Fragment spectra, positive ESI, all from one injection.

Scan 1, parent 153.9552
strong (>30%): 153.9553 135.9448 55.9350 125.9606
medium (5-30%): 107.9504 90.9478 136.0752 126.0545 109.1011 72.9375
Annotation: Probably not a sample metabolite as such: iron adduct ion, FeC2H5NO2Na+. RT 417 s. Collision energy 30.

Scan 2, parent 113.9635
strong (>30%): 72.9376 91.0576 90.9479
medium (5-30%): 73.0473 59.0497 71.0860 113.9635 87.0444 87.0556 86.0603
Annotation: No formula scored well. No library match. The spectrum may be mixed. RT 448 s. Collision energy 30.

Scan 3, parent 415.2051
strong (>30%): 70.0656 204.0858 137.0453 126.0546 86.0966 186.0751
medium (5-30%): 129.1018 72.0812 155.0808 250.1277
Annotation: Tentative composition C19H31N2O8+. This spectrum alone may not be enough to confirm it. RT 487 s. Collision energy 30.
Annotated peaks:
70.0656 C4H8N+
72.0812 C4H10N+
86.0966 C5H12N+
126.0546 C6H8NO2+
129.1018 C6H13N2O+
137.0453 C4H9O5+
155.0808 C7H11N2O2+
186.0751 C8H12NO4+
204.0858 C8H14NO5+
250.1277 C10H20NO6+

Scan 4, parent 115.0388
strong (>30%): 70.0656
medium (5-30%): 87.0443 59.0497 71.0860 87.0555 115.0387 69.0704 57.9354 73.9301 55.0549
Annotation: Fragments with one fitting formula: 87.0443 C4H7O2+. No formula scored well. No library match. The spectrum may be mixed. RT 447 s. Collision energy 30.

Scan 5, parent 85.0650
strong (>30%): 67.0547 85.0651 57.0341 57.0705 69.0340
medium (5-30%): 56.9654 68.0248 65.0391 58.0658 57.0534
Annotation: Tentative composition C5H9O+. The spectrum may be mixed. RT 461 s. Collision energy 30.
Possible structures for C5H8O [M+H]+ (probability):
25% Ethyl vinyl ketone, C=CC(=O)CC
9% 2,3-dimethylcyclopropan-1-one, CC1C(=O)C1C
6% 4-Penten-2-one, C=CCC(C)=O
6% [(1S,3R)-2-bicyclo[1.1.0]butanyl]methanol, OCC1C2CC12
4% 5-methyl-2,3-dihydrofuran, CC1=CCCO1
50% none of these
Annotated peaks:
57.0341 C3H5O+
57.0705 C4H9+
67.0547 C5H7+
69.0340 C4H5O+
85.0651 precursor

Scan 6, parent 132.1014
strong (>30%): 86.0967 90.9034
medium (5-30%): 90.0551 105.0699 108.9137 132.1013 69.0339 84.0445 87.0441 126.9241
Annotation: [M+H]+ of C6H13NO2; a weak lead is Leucine, CC(C)CC(N)C(=O)O or something close to it. Likely class: Carboxylic acids and derivatives. RT 392 s. Collision energy 30.
Possible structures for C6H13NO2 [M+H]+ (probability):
66% Leucine, CC(C)CC(N)C(=O)O
5% Isoleucine, CCC(C)C(N)C(=O)O
29% none of these
Annotated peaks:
69.0339 C4H5O+
84.0445 C4H6NO+
86.0967 C5H12N+
87.0441 C4H7O2+
90.0551 C3H8NO2+
132.1013 precursor

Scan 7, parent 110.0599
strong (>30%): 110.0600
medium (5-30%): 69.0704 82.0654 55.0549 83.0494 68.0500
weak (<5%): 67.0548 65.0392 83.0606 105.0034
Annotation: C6H8NO+; most likely C6H7NO as [M+H]+. No structure assigned. RT 432 s. Collision energy 30.
Annotated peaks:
55.0549 C4H7+
65.0392 C5H5+
67.0548 C5H7+
68.0500 C4H6N+
82.0654 C5H8N+
83.0494 C5H7O+
110.0600 precursor

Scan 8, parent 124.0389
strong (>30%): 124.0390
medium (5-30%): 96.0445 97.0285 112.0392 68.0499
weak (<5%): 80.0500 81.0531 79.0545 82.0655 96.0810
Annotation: Tentative composition C6H6NO2+. RT 421 s. Collision energy 30.
Annotated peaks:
68.0499 C4H6N+
80.0500 C5H6N+
96.0445 C5H6NO+
97.0285 C5H5O2+
124.0390 precursor

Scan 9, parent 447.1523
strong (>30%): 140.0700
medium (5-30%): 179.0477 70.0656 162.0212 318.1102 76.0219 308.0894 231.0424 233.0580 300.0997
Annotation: C17H27N4O8S+; most likely C17H26N4O8S as [M+H]+. No structure assigned. Likely class: Carboxylic acids and derivatives. RT 489 s. Collision energy 30.
Annotated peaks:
70.0656 C4H8N+
76.0219 C2H6NS+
140.0700 C7H10NO2+
162.0212 C5H8NO3S+

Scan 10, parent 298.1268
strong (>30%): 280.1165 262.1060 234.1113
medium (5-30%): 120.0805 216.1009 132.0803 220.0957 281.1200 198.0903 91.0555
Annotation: C14H20NO6+; most likely C14H19NO6 as [M+H]+. No structure assigned. RT 488 s. Collision energy 30.

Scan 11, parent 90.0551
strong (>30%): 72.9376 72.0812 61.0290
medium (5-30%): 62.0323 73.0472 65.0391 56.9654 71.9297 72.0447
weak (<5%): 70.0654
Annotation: Fragments with one fitting formula: 72.0447 C3H6NO+. No formula scored well. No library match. The spectrum may be mixed. RT 414 s. Collision energy 30.

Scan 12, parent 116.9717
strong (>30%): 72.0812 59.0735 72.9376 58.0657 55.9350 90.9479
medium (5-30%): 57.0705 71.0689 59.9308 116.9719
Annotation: No formula scored well. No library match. The spectrum may be mixed. RT 452 s. Collision energy 30.

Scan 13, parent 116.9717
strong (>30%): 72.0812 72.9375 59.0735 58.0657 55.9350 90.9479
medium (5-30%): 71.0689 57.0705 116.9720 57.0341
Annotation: No formula scored well. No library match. The spectrum may be mixed. RT 394 s. Collision energy 30.

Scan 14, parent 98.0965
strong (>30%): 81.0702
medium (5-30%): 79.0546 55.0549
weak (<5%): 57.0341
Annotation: Tentative composition C6H12N+. RT 472 s. Collision energy 30.
Annotated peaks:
55.0549 C4H7+
81.0702 C6H9+

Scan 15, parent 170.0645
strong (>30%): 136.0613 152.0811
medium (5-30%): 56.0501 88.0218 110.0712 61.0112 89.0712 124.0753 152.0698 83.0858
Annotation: Fragments with one fitting formula: 124.0753 C7H10NO+, 83.0858 C6H11+. No formula scored well. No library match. RT 419 s. Collision energy 30.

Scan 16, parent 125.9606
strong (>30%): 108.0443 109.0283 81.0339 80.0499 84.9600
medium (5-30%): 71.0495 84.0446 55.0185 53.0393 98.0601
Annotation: No formula scored well. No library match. The spectrum may be mixed. RT 409 s. Collision energy 30.

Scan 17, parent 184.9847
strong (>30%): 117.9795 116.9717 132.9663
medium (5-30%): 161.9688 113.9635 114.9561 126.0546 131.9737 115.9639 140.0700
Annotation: Likely inorganic or metal-containing ion. RT 477 s. Collision energy 30.

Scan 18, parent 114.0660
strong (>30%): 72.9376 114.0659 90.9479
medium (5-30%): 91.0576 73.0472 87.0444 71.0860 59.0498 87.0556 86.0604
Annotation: Tentative composition C4H8N3O+. This spectrum alone may not be enough to confirm it. Some main peaks are unassigned, so the spectrum may be mixed. The spectrum may be mixed. RT 446 s. Collision energy 30.

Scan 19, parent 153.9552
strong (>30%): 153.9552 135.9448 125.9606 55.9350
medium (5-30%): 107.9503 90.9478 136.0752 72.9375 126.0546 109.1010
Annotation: Probably not a sample metabolite as such: iron adduct ion, FeC2H5NO2Na+. RT 385 s. Collision energy 30.

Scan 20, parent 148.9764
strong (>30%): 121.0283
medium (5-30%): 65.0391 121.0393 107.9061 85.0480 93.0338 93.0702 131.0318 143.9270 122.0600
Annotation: No formula scored well. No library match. The spectrum may be mixed. RT 455 s. Collision energy 30.

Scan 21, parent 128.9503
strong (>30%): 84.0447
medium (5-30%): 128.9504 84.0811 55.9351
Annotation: No formula scored well. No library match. RT 430 s. Collision energy 30.

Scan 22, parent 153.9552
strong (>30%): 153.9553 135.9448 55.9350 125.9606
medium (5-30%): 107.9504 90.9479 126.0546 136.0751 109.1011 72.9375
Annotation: Probably not a sample metabolite as such: iron adduct ion, FeC2H5NO2Na+. RT 475 s. Collision energy 30.

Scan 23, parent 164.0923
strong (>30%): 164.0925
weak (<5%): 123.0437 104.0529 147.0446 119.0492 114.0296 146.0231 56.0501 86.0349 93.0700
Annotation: No formula scored well. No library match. RT 484 s. Collision energy 30.

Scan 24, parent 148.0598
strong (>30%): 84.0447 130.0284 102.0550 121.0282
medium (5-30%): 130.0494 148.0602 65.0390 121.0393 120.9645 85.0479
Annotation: Likely glutamic acid, NC(CCC(=O)O)C(=O)O (C5H9NO4, [M+H]+). RT 456 s. Collision energy 30.
Possible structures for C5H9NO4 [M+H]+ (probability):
84% glutamic acid, NC(CCC(=O)O)C(=O)O
16% none of these
Annotated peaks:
84.0447 C4H6NO+
102.0550 C4H8NO2+
130.0494 C5H8NO3+
148.0602 precursor

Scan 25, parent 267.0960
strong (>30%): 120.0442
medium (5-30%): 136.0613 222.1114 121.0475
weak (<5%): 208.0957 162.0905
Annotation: Likely Aminobenzoyl-glutamate, Nc1ccc(C(=O)NC(CCC(=O)O)C(=O)O)cc1 (C12H14N2O5, [M+H]+). RT 489 s. Collision energy 30.
Possible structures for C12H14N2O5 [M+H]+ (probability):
77% Aminobenzoyl-glutamate, Nc1ccc(C(=O)NC(CCC(=O)O)C(=O)O)cc1
23% none of these
Annotated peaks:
120.0442 C7H6NO+ from *C(=O)c1ccc(N)cc1
136.0613 C4H10NO4+
162.0905 C10H12NO+
208.0957 C11H14NO3+

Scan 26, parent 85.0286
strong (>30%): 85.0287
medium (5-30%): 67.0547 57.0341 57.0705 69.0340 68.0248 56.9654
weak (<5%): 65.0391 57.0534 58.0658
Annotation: Neutral losses: CO to 57.0341. Fragments with one fitting formula: 69.0340 C4H5O+. No formula scored well. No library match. The spectrum may be mixed. RT 476 s. Collision energy 30.

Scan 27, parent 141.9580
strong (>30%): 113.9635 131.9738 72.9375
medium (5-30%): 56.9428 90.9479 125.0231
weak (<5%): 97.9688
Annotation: Likely inorganic or metal-containing ion. RT 445 s. Collision energy 30.

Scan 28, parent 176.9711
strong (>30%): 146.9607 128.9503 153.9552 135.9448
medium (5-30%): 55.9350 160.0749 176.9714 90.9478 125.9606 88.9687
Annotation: Likely inorganic or metal-containing ion. RT 471 s. Collision energy 30.

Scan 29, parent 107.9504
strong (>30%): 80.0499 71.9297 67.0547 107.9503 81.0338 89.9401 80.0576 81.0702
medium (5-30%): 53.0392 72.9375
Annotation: Neutral losses: H2O to 89.9401, 2 H2O to 71.9297. No formula scored well. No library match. RT 456 s. Collision energy 30.

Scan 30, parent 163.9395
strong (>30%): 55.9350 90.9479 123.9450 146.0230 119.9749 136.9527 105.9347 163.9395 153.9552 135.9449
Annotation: Likely inorganic or metal-containing ion. RT 480 s. Collision energy 30.

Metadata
Species: Homo sapiens
Material: colorectal cancer cells
Method: positive mode, HSS T3 reversed phase
Time: 72 h pyruvate deprivation
Strain: RKO
Treatment: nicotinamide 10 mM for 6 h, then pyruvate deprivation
Sample: sample source: cell
Study: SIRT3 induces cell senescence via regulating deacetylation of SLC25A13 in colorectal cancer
